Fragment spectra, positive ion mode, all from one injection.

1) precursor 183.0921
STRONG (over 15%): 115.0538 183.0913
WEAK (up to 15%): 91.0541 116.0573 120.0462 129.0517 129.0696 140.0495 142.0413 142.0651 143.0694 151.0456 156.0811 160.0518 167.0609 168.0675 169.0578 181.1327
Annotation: Likely Harman, Cc1nccc2c1[nH]c1ccccc12 (C12H10N2, [M+H]+). Class: Harmala alkaloids. It comes off at 4.2 min.
Possible structures for C12H10N2 [M+H]+ (probability): 89% Harman, Cc1nccc2c1[nH]c1ccccc12; 11% something else
Assigned peaks: 91.0541: C7H7+; 115.0538: C9H7+; 129.0696: C10H9+; 140.0495: C10H6N+; 142.0651: C10H8N+; 156.0811: C11H10N+; 167.0609: C11H7N2+; 168.0675: C11H8N2+•; 183.0913: precursor

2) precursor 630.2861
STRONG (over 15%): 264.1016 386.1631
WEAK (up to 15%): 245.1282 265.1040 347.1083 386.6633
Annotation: Formula candidates: C32H44N3O8S+ (score 0.15, explains 90%). It comes off at 4.5 min.

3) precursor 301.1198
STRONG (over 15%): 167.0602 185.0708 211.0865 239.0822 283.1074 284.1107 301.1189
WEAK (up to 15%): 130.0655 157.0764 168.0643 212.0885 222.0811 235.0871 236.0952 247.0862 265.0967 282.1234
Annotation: [M+H]+ of C16H16N2O4; best candidate, uncertain: 3,4,5-trihydroxy-1-(9H-pyrido[3,4-b]indol-1-yl)pentan-1-one, O=C(CC(O)C(O)CO)c1nccc2c1[nH]c1ccccc12. It comes off at 3.9 min.
Possible structures for C16H16N2O4 [M+H]+ (probability): 55% 3,4,5-trihydroxy-1-(9H-pyrido[3,4-b]indol-1-yl)pentan-1-one, O=C(CC(O)C(O)CO)c1nccc2c1[nH]c1ccccc12; 4% 3,4,5-trihydroxy-2-(9H-pyrido[3,4-b]indol-1-yl)pentanal, O=CC(c1nccc2c1[nH]c1ccccc12)C(O)C(O)CO; 41% something else
Assigned peaks: 130.0655: C9H8N+; 157.0764: C10H9N2+; 167.0602: C11H7N2+; 185.0708: C11H9N2O+; 211.0865: C13H11N2O+; 235.0871: C15H11N2O+; 239.0822: C14H11N2O2+; 247.0862: C16H11N2O+; 265.0967: C16H13N2O2+; 283.1074: C16H15N2O3+; 301.1189: precursor

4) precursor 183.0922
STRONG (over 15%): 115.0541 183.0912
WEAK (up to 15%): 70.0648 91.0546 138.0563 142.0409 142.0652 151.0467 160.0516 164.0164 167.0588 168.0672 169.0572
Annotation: Best structure, with high confidence: Harman, Cc1nccc2c1[nH]c1ccccc12 (C12H10N2, [M+H]+). It comes off at 3.9 min.

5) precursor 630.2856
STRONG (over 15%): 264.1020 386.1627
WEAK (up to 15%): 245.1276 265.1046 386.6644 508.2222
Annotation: Formula candidates: C32H44N3O8S+ (score 0.12, explains 86%). It comes off at 4.5 min.

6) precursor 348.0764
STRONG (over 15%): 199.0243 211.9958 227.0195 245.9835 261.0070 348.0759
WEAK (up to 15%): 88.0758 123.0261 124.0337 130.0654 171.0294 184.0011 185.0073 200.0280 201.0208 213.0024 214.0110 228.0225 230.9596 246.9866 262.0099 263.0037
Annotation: Best ion formula, uncertain: C14H22NO3S3+. It comes off at 4.9 min.
Assigned peaks: 88.0758: C4H10NO+; 123.0261: C7H7S+; 130.0654: C9H8N+; 171.0294: C8H11S2+; 199.0243: C9H11OS2+; 211.9958: C9H8O2S2+•; 227.0195: C10H11O2S2+; 230.9596: C8H7O2S3+; 245.9835: C9H10O2S3+•; 261.0070: C10H13O2S3+; 348.0759: precursor

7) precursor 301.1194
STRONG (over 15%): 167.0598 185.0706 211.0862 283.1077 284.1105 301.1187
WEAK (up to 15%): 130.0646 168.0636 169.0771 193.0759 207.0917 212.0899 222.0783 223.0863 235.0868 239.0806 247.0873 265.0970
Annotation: [M+H]+ of C16H16N2O4; best candidate, uncertain: 3,4,5-trihydroxy-1-(9H-pyrido[3,4-b]indol-1-yl)pentan-1-one, O=C(CC(O)C(O)CO)c1nccc2c1[nH]c1ccccc12. Class: Harmala alkaloids. It comes off at 4.1 min.
Possible structures for C16H16N2O4 [M+H]+ (probability): 56% 3,4,5-trihydroxy-1-(9H-pyrido[3,4-b]indol-1-yl)pentan-1-one, O=C(CC(O)C(O)CO)c1nccc2c1[nH]c1ccccc12; 44% something else
Assigned peaks: 130.0646: C9H8N+; 167.0598: C11H7N2+; 185.0706: C11H9N2O+; 193.0759: C13H9N2+; 207.0917: C14H11N2+; 211.0862: C13H11N2O+; 223.0863: C14H11N2O+; 235.0868: C15H11N2O+; 239.0806: C14H11N2O2+; 247.0873: C16H11N2O+; 265.0970: C16H13N2O2+; 283.1077: C16H15N2O3+; 301.1187: precursor

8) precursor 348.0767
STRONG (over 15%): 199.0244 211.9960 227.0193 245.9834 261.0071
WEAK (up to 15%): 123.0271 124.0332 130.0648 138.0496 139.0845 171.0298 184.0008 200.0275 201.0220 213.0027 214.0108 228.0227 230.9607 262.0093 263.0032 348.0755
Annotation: Best ion formula, uncertain: C14H22NO3S3+. It comes off at 4.8 min.
Assigned peaks: 123.0271: C7H7S+; 130.0648: C9H8N+; 171.0298: C8H11S2+; 199.0244: C9H11OS2+; 211.9960: C9H8O2S2+•; 227.0193: C10H11O2S2+; 230.9607: C8H7O2S3+; 245.9834: C9H10O2S3+•; 261.0071: C10H13O2S3+; 348.0755: precursor

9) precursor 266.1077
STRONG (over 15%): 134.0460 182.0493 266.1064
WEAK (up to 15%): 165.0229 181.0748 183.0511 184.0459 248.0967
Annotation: Likely CSc1nc(NCC=C(C)CO)c2[nH]cnc2n1 (C11H15N5OS, [M+H]+). Class: Imidazopyrimidines. It comes off at 4.8 min.
Possible structures for C11H15N5OS [M+H]+ (probability): 73% CSc1nc(NCC=C(C)CO)c2[nH]cnc2n1; 27% something else
Assigned peaks: 134.0460: C5H4N5+; 165.0229: C6H5N4S+ (piece *c1nc(SC)nc2nc[nH]c12); 182.0493: C6H8N5S+ (piece *Nc1nc(SC)nc2nc[nH]c12); 248.0967: C11H14N5S+; 266.1064: precursor

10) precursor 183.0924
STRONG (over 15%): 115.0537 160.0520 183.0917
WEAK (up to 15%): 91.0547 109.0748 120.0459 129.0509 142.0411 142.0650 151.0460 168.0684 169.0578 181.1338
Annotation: Likely Harman, Cc1nccc2c1[nH]c1ccccc12 (C12H10N2, [M+H]+). It comes off at 4.5 min.

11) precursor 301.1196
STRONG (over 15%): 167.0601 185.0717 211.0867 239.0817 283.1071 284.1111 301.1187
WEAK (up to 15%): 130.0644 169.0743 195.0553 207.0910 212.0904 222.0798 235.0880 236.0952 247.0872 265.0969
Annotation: [M+H]+ of C16H16N2O4; best candidate, uncertain: 3,4,5-trihydroxy-1-(9H-pyrido[3,4-b]indol-1-yl)pentan-1-one, O=C(CC(O)C(O)CO)c1nccc2c1[nH]c1ccccc12. It comes off at 4.2 min.
Possible structures for C16H16N2O4 [M+H]+ (probability): 54% 3,4,5-trihydroxy-1-(9H-pyrido[3,4-b]indol-1-yl)pentan-1-one, O=C(CC(O)C(O)CO)c1nccc2c1[nH]c1ccccc12; 4% 3,4,5-trihydroxy-2-(9H-pyrido[3,4-b]indol-1-yl)pentanal, O=CC(c1nccc2c1[nH]c1ccccc12)C(O)C(O)CO; 42% something else
Assigned peaks: 167.0601: C11H7N2+; 185.0717: C11H9N2O+; 195.0553: C12H7N2O+; 211.0867: C13H11N2O+; 239.0817: C14H11N2O2+; 247.0872: C16H11N2O+; 265.0969: C16H13N2O2+; 283.1071: C16H15N2O3+; 301.1187: precursor

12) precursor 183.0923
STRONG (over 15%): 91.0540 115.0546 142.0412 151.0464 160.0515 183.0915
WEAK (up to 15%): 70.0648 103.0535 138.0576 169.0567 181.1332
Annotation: Likely Harman, Cc1nccc2c1[nH]c1ccccc12 (C12H10N2, [M+H]+). It comes off at 4.6 min.

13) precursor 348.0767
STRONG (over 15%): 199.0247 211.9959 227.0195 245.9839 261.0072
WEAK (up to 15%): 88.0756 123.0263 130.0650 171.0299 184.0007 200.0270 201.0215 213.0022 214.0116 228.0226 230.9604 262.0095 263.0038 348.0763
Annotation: Best ion formula, uncertain: C14H22NO3S3+. It comes off at 4.9 min.
Assigned peaks: 88.0756: C4H10NO+; 130.0650: C9H8N+; 171.0299: C8H11S2+; 199.0247: C9H11OS2+; 211.9959: C9H8O2S2+•; 227.0195: C10H11O2S2+; 245.9839: C9H10O2S3+•; 261.0072: C10H13O2S3+; 348.0763: precursor

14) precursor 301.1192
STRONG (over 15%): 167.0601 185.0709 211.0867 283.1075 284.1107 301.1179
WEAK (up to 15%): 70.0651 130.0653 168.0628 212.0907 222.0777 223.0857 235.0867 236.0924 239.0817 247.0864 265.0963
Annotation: [M+H]+ of C16H16N2O4; best candidate, uncertain: 3,4,5-trihydroxy-1-(9H-pyrido[3,4-b]indol-1-yl)pentan-1-one, O=C(CC(O)C(O)CO)c1nccc2c1[nH]c1ccccc12. It comes off at 4.1 min.
Possible structures for C16H16N2O4 [M+H]+ (probability): 54% 3,4,5-trihydroxy-1-(9H-pyrido[3,4-b]indol-1-yl)pentan-1-one, O=C(CC(O)C(O)CO)c1nccc2c1[nH]c1ccccc12; 4% 3,4,5-trihydroxy-2-(9H-pyrido[3,4-b]indol-1-yl)pentanal, O=CC(c1nccc2c1[nH]c1ccccc12)C(O)C(O)CO; 42% something else
Assigned peaks: 130.0653: C9H8N+; 167.0601: C11H7N2+; 185.0709: C11H9N2O+; 211.0867: C13H11N2O+; 223.0857: C14H11N2O+; 235.0867: C15H11N2O+; 236.0924: C12H14NO4+; 239.0817: C14H11N2O2+; 247.0864: C16H11N2O+; 265.0963: C16H13N2O2+; 283.1075: C16H15N2O3+; 301.1179: precursor

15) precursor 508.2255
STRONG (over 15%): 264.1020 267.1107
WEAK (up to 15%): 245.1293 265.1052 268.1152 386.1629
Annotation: Formula candidates: C26H35N3NaO4S+ (score 0.18, explains 100%). It comes off at 4.4 min.

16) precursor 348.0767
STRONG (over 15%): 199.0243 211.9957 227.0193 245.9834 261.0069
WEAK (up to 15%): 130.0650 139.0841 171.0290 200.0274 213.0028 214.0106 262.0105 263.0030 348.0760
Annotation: Best ion formula, uncertain: C14H22NO3S3+. It comes off at 4.8 min.
Assigned peaks: 130.0650: C9H8N+; 171.0290: C8H11S2+; 199.0243: C9H11OS2+; 211.9957: C9H8O2S2+•; 213.0028: C9H9O2S2+; 227.0193: C10H11O2S2+; 245.9834: C9H10O2S3+•; 261.0069: C10H13O2S3+; 348.0760: precursor

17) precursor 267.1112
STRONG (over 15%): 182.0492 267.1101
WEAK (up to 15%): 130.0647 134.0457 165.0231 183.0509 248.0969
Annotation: Fragments with one fitting formula: 134.0457 C5H4N5+, 130.0647 C9H8N+. It comes off at 4.6 min.

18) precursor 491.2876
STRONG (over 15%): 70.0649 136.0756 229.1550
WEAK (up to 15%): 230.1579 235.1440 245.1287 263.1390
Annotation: Tentatively tyrosyl-l-valyl-l-prolyl-l-leucine, CC(C)CC(NC(=O)C1CCCN1C(=O)C(NC(=O)C(N)Cc1ccc(O)cc1)C(C)C)C(=O)O or a related isomer (C25H38N4O6, [M+H]+). It comes off at 4.8 min.
Possible structures for C25H38N4O6 [M+H]+ (probability): 45% tyrosyl-l-valyl-l-prolyl-l-leucine, CC(C)CC(NC(=O)C1CCCN1C(=O)C(NC(=O)C(N)Cc1ccc(O)cc1)C(C)C)C(=O)O; 4% CCC(C)C(NC(=O)C1CCCN1C(=O)C(NC(=O)C(N)Cc1ccc(O)cc1)C(C)C)C(=O)O (in silico); 51% something else
Assigned peaks: 70.0649: C4H8N+; 136.0756: C8H10NO+; 229.1550: C11H21N2O3+; 245.1287: C14H17N2O2+

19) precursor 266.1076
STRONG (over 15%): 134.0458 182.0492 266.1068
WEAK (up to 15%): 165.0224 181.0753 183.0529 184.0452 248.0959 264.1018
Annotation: Likely CSc1nc(NCC=C(C)CO)c2[nH]cnc2n1 (C11H15N5OS, [M+H]+). Class: Imidazopyrimidines. It comes off at 4.7 min.
Possible structures for C11H15N5OS [M+H]+ (probability): 73% CSc1nc(NCC=C(C)CO)c2[nH]cnc2n1; 27% something else
Assigned peaks: 134.0458: C5H4N5+; 165.0224: C6H5N4S+ (piece *c1nc(SC)nc2nc[nH]c12); 182.0492: C6H8N5S+ (piece *Nc1nc(SC)nc2nc[nH]c12); 248.0959: C11H14N5S+

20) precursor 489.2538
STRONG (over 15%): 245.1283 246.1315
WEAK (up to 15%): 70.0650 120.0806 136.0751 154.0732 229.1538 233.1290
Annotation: Possibly a dimer of the ion at 245.1283. Fragments with one fitting formula: 136.0751 C8H10NO+, 120.0806 C8H10N+, 70.0650 C4H8N+. It comes off at 4.7 min.

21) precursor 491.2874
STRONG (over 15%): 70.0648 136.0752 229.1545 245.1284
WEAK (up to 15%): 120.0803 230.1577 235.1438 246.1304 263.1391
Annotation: Tentatively tyrosyl-l-valyl-l-prolyl-l-leucine, CC(C)CC(NC(=O)C1CCCN1C(=O)C(NC(=O)C(N)Cc1ccc(O)cc1)C(C)C)C(=O)O or a related isomer (C25H38N4O6, [M+H]+). It comes off at 4.8 min.
Possible structures for C25H38N4O6 [M+H]+ (probability): 44% tyrosyl-l-valyl-l-prolyl-l-leucine, CC(C)CC(NC(=O)C1CCCN1C(=O)C(NC(=O)C(N)Cc1ccc(O)cc1)C(C)C)C(=O)O; 4% CCC(C)C(NC(=O)C1CCCN1C(=O)C(NC(=O)C(N)Cc1ccc(O)cc1)C(C)C)C(=O)O (in silico); 52% something else
Assigned peaks: 70.0648: C4H8N+; 136.0752: C8H10NO+; 229.1545: C11H21N2O3+; 235.1438: C13H19N2O2+; 245.1284: C14H17N2O2+

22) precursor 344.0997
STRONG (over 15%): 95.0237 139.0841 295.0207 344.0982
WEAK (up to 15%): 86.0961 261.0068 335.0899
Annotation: Fragments with one fitting formula: 95.0237 C4H3N2O+, 86.0961 C5H12N+. Often a marker: 86.0961 (leucine or isoleucine immonium); isomers are possible. It comes off at 4.8 min.

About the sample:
Sample origin: Burkholderia
Acquired on: impact
Preparation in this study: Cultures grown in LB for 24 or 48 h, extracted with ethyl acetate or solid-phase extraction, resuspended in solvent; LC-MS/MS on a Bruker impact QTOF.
Strain: Burkholderia cenocepacia J2315
Genotype: wild type
Medium: LB
Extract: ethyl acetate
Study: Burkholderia trimethoprim LB
